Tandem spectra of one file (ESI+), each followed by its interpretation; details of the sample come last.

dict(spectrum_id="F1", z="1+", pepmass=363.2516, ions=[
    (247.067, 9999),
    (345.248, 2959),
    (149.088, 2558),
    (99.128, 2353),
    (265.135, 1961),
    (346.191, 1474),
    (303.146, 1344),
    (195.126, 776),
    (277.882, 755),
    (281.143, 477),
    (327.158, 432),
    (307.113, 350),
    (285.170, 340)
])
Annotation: The ion is C22H35O4+. A better scan would help confirm this. Some main peaks are unassigned, so the spectrum may be mixed. RT = 87.1 min

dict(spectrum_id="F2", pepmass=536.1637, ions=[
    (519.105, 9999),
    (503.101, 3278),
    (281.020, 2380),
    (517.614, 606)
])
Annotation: Reads as siloxane background ion. A better scan would help confirm this. Confidence 0.93. RT = 86.9 min

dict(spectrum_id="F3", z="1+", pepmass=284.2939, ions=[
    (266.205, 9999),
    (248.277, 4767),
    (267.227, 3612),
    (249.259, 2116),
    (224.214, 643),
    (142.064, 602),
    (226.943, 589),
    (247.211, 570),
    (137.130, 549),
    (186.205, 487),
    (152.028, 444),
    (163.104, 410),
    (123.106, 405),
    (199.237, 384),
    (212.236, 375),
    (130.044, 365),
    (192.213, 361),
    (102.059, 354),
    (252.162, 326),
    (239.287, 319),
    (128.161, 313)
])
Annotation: Ion formula probably C18H38NO+. RT = 87.2 min

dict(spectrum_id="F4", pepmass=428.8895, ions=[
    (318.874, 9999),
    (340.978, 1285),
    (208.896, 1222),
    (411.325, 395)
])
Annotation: The ion is C9H16Cl6O4P+. A better scan would help confirm this. RT = 87.1 min

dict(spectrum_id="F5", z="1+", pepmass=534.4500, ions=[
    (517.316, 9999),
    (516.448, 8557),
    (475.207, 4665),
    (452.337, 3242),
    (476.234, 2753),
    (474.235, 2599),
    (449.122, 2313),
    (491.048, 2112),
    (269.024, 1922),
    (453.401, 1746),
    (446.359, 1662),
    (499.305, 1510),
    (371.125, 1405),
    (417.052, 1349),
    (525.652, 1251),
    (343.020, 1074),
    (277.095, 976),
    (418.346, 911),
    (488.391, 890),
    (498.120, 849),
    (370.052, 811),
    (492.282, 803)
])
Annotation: Ion formula probably C33H60NO4+. Some main peaks are unassigned, so the spectrum may be mixed. RT = 87.3 min

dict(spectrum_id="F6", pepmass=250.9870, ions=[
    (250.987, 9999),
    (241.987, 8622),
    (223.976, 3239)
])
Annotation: Reads as inorganic or metal-containing ion. Confidence 0.80. RT = 87.0 min

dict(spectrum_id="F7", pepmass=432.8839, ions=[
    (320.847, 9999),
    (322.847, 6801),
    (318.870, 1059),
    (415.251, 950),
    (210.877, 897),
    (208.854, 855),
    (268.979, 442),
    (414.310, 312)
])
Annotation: Reads as inorganic or metal-containing ion. A better scan would help confirm this. Confidence 0.77. RT = 87.2 min

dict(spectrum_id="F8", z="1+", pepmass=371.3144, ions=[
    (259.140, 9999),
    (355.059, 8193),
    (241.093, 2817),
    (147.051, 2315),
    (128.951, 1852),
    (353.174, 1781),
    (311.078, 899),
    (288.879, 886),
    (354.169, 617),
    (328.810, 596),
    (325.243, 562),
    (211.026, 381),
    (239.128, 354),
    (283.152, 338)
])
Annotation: The ion is C22H43O4+. A better scan would help confirm this. Some main peaks are unassigned, so the spectrum may be mixed. RT = 87.0 min

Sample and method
Sample origin: Mus musculus
Instrument: LTQ Orbitrap Velos
Method: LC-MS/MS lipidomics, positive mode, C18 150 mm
Strain: C57BL/6J
Extract: MPLEx chloroform/methanol, lipid phase
Treatment: West Nile virus E218A mutant
Material: brain cortex
Time: 4 days
Data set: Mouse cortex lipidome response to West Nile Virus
